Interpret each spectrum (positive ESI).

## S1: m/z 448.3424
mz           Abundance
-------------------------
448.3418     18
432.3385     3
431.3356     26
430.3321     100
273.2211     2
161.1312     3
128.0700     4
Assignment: The ion is C27H46NO4+. Elutes at 175 s.

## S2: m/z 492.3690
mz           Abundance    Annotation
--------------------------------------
492.3754     3
476.3635     5
475.3657     17           C29H49NO4+•
474.3575     100          C29H48NO4+ (H2O lost)
456.3548     2
178.1226     3
164.1116     2
161.1313     5            C12H17+
128.0695     16           C6H10NO2+
100.0751     5            C5H10NO+
Assignment: Ion C29H50NO5+, likely [M+H]+ of C29H49NO5; structure open. Likely class: Steroids and steroid derivatives. (p = 0.88). Elutes at 169 s.

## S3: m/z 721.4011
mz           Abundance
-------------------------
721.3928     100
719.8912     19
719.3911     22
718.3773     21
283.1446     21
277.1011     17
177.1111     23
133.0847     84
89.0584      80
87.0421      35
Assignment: Low-mass fragments fit 89.0584 C4H9O2+. Possible markers: 89.0584 (polyethylene glycol unit). Elutes at 167 s.

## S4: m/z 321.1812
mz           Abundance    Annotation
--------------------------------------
321.1814     37           C17H25N2O4+ (precursor)
303.1713     68
293.1866     27
275.1769     39
196.0970     45           C10H14NO3+
178.0860     53           C10H12NO2+
168.1015     100          C9H14NO2+
150.0896     34           C9H12NO+
126.0894     20
108.0799     22           C7H10N+
Assignment: Ion C17H25N2O4+, likely [M+H]+ of C17H24N2O4; structure open. A better scan would help confirm this. (p = 0.81). Elutes at 170 s.

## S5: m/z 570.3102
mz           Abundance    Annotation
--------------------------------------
570.3069     100          C29H48NO8S+ (precursor)
552.2974     23           C29H46NO7S+ (H2O lost)
511.2953     21           C27H45NO6S+•
510.2865     78           C27H44NO6S+ (C2H4O2 lost)
492.2847     24           C28H44O5S+•
412.3180     45           C27H42NO2+
394.3057     33
353.1736     19
255.2089     41           C19H27+
161.1323     68           C12H17+
Assignment: Ion C29H48NO8S+, likely [M+H]+ of C29H47NO8S; structure open. Likely class: Steroids and steroid derivatives. (p = 0.87). Elutes at 174 s.

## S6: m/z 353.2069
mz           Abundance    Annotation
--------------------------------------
309.1913     7
307.2261     7
280.9999     13
269.0773     7
182.0822     80           C12H10N2+•
182.0330     7
164.0705     100          C9H10NO2+
140.0722     6
136.0764     44
96.0408      6
Assignment: Ion C18H29N2O5+, likely [M+H]+ of C18H28N2O5; structure open. A better scan would help confirm this. (p = 0.71). Elutes at 172 s.

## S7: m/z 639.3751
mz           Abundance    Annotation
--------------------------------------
594.3356     50
593.3340     100
469.2519     19
468.2496     97           C26H34N3O5+
345.1777     19           C19H25N2O4+
344.1712     69           C19H24N2O4+•
343.1675     41           C24H23O2+
285.1588     33           C17H21N2O2+
271.1422     14           C16H19N2O2+
211.1231     23           C14H15N2+
Assignment: Ion C35H51N4O7+, likely [M+H]+ of C35H50N4O7; structure open. Likely class: Tetrapyrroles and derivatives. (p = 0.88). Elutes at 180 s.

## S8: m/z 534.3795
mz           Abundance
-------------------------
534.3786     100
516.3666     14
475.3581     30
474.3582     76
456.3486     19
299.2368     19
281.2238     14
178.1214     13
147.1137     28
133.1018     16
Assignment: Best ion formula, uncertain: C31H52NO6+. A better scan would help confirm this. Elutes at 188 s.

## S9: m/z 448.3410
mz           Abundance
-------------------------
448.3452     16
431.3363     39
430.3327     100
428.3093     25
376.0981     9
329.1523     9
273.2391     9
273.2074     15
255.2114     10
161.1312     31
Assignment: The ion is C27H46NO4+. A better scan would help confirm this. Elutes at 173 s.

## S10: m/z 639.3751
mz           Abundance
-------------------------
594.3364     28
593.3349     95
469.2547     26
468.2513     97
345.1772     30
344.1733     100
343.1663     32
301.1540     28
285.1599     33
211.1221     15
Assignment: Best ion formula, uncertain: C35H51N4O7+. A better scan would help confirm this. Elutes at 175 s.

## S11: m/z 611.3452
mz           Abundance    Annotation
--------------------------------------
611.3402     34           C33H47N4O7+ (precursor)
593.3267     11           C33H45N4O6+ (H2O lost)
320.1826     12           C18H26NO4+
294.1843     21           C20H24NO+
293.1859     100          C16H25N2O3+
275.1708     25           C11H23N4O4+
168.1019     51           C9H14NO2+
168.0689     11
150.0907     32           C9H12NO+
108.0808     20           C7H10N+
Assignment: Ion C33H47N4O7+, likely [M+H]+ of C33H46N4O7; structure open. A better scan would help confirm this. (p = 0.77). Elutes at 192 s.

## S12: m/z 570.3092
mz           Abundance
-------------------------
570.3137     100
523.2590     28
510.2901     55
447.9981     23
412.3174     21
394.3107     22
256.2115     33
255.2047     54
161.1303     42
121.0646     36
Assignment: Low-mass fragments fit 121.0646 C8H9O+. Elutes at 175 s.

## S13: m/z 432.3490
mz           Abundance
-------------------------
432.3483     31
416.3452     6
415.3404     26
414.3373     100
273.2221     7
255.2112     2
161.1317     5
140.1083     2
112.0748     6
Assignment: The ion is C27H46NO3+. A better scan would help confirm this. Elutes at 185 s.

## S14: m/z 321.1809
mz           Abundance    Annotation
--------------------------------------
321.1806     50           C17H25N2O4+ (precursor)
304.1744     12
303.1707     59
293.1855     44           C16H25N2O3+ (CO lost)
275.1756     39           C16H23N2O2+ (CH2O2 lost)
196.0967     62           C10H14NO3+
178.0854     56           C10H12NO2+
168.1021     100
150.0898     16           C9H12NO+
136.0746     18           C8H10NO+
Assignment: Ion C17H25N2O4+, likely [M+H]+ of C17H24N2O4; structure open. (p = 0.92). Elutes at 171 s.

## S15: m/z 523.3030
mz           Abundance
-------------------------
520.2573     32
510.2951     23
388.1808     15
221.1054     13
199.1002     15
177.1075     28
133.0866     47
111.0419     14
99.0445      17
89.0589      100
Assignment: Best ion formula, uncertain: C30H44NaO6+. Elutes at 161 s.

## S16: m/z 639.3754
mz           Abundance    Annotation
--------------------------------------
594.3377     23
593.3331     100          C33H45N4O6+ (C2H6O lost)
469.2536     18
468.2499     87           C28H36O6+•
344.1736     78           C22H22N3O+
343.1627     43           C19H23N2O4+
329.1479     18           C18H21N2O4+
301.1543     31           C17H21N2O3+
285.1591     18           C17H21N2O2+
211.1224     20           C14H15N2+
Assignment: Best ion formula, uncertain: C35H51N4O7+. A better scan would help confirm this. (p = 0.75). Elutes at 176 s.

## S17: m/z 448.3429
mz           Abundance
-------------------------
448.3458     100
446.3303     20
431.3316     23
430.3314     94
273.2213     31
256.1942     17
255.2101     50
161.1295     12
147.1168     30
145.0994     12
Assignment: Tentative formulas, best first: C27H46NO4+ (score 0.92, explains 57%). If right, neutral C27H45NO4, [M+H]+. If C27H46NO4+: fragments: 430.3314 C27H44NO3+, 273.2213 C19H29O+, 255.2101 C19H27+, 147.1168 C11H15+, 145.0994 C11H13+. Neutral losses: H2O to 430.3314. Elutes at 184 s.

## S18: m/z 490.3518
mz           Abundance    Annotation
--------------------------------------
443.3144     100          C28H43O4+ (CH5NO lost)
413.3273     27           C27H43NO2+•
412.3201     94           C27H42NO2+ (C2H6O3 lost)
273.2242     54
255.2113     45
161.1308     68           C12H17+
149.0948     34           C10H13O+
147.0818     22
135.0812     32
133.0981     26
Assignment: Ion C29H48NO5+, likely [M+H]+ of C29H47NO5; structure open. Likely class: Steroids and steroid derivatives. A better scan would help confirm this. (p = 0.89). Elutes at 182 s.

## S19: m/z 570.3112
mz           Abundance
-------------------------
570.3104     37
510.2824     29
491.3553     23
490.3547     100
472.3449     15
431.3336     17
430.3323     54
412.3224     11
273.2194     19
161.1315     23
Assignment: Best ion formula, uncertain: C29H48NO8S+. A better scan would help confirm this. Elutes at 188 s.

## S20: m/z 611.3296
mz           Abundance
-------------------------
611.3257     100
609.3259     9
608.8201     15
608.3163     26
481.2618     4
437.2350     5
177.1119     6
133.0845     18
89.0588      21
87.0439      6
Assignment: Low-mass fragments fit 89.0588 C4H9O2+, 87.0439 C4H7O2+. Possible markers: 89.0588 (polyethylene glycol unit). Elutes at 163 s.

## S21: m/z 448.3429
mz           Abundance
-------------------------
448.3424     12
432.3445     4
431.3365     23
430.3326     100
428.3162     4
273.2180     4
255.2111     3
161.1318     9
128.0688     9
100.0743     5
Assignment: The ion is C27H46NO4+. Elutes at 171 s.

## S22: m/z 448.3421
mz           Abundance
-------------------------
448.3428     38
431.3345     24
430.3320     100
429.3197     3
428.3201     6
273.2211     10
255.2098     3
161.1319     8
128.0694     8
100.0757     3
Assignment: The ion is C27H46NO4+. Elutes at 176 s.

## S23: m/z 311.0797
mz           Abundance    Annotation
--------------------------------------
311.0811     100          C12H15N4O4S+ (precursor)
245.0993     8
236.0347     6
218.0229     17           C6H8N3O4S+ from *S(=O)(=O)Nc1cc(OC)nc(OC)n1
156.0757     86           C6H10N3O2+ from *Nc1cc(OC)nc(OC)n1
156.0102     41           C6H6NO2S+ from *S(=O)(=O)c1ccc(N)cc1
155.0679     11           C6H9N3O2+•
154.0598     6            C6H8N3O2+ from *Nc1cc(OC)nc(OC)n1
108.0424     34           C4H4N4+•
92.0472      6
Assignment: [M+H]+ of C12H14N4O4S, probably Sulfadimethoxine, COc1cc(NS(=O)(=O)c2ccc(N)cc2)nc(OC)n1. Likely class: Benzene and substituted derivatives. (p = 0.76). Elutes at 172 s.
Structure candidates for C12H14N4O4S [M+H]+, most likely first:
  Sulfadimethoxine, COc1cc(NS(=O)(=O)c2ccc(N)cc2)nc(OC)n1: 0.76
  sulphamoprine, COc1cc(OC)nc(NS(=O)(=O)c2ccc(N)cc2)n1: 0.09
  Sulfadoxine, COc1ncnc(NS(=O)(=O)c2ccc(N)cc2)c1OC: 0.05
  none of these: 0.10

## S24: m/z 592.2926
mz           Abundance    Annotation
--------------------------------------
592.2896     100          C29H47NNaO8S+ (precursor)
574.2788     14           C29H45NNaO7S+ (H2O lost)
533.2791     31           C29H43NO6S+•
532.2653     60           C27H43NNaO6S+ (C2H4O2 lost)
514.2592     24
394.3064     23
345.1813     24
256.2069     10           C15H30NS+
255.2077     22
147.0783     25
Assignment: Ion C29H47NNaO8S+, likely [M+Na]+ of C29H47NO8S; structure open. Likely class: Steroids and steroid derivatives. Another ion of the same compound would help confirm this. (p = 0.88). Elutes at 180 s.

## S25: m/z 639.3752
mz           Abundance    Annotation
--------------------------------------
639.3786     20           C35H51N4O7+ (precursor)
594.3352     35
593.3341     91
469.2564     32           C28H37O6+
468.2496     100          C26H34N3O5+
344.1735     81           C22H22N3O+
343.1596     22           C14H23N4O6+
301.1554     27
285.1637     23
211.1228     17           C14H15N2+
Assignment: Ion C35H51N4O7+, likely [M+H]+ of C35H50N4O7; structure open. Likely class: Tetrapyrroles and derivatives. A better scan would help confirm this. (p = 0.87). Elutes at 181 s.

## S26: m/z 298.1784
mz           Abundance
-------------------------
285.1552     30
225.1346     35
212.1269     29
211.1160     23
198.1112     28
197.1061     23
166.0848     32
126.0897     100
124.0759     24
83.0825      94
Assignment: Best ion formula, uncertain: C19H24NO2+. A better scan would help confirm this. Some main peaks are unassigned, so the spectrum may be mixed. Elutes at 172 s.

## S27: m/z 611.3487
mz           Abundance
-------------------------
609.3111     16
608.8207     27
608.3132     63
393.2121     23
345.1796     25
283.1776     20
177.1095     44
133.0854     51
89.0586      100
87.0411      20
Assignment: Low-mass fragments fit 133.0854 C6H13O3+, 89.0586 C4H9O2+. Possible markers: 133.0854 (polyethylene glycol unit), 89.0586 (polyethylene glycol unit). Elutes at 164 s.

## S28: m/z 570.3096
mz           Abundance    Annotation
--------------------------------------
570.3106     100          C29H48NO8S+ (precursor)
552.2986     6            C29H46NO7S+ (H2O lost)
512.2895     5
511.2901     13
510.2877     44           C27H44NO6S+ (C2H4O2 lost)
413.3238     7
412.3228     18
394.3101     9
255.2099     14           C19H27+
161.1324     9            C12H17+
Assignment: Ion C29H48NO8S+, likely [M+H]+ of C29H47NO8S; structure open. Likely class: Steroids and steroid derivatives. (p = 0.88). Elutes at 179 s.

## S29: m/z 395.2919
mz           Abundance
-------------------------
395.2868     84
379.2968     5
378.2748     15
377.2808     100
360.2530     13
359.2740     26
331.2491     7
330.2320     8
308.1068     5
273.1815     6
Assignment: Best ion formula, uncertain: C22H39N2O4+. A better scan would help confirm this. Elutes at 191 s.

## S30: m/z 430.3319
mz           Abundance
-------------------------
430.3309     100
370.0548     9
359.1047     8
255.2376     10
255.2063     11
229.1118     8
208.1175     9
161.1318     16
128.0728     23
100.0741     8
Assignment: The ion is C27H44NO3+. A better scan would help confirm this. Elutes at 175 s.

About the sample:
Sample origin: Homo sapiens
MS platform: maXis
Method: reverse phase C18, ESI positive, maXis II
Extract: methanol-water (1:1)
Material: feces
Clinical group: healthy
Data set: twin study
Repository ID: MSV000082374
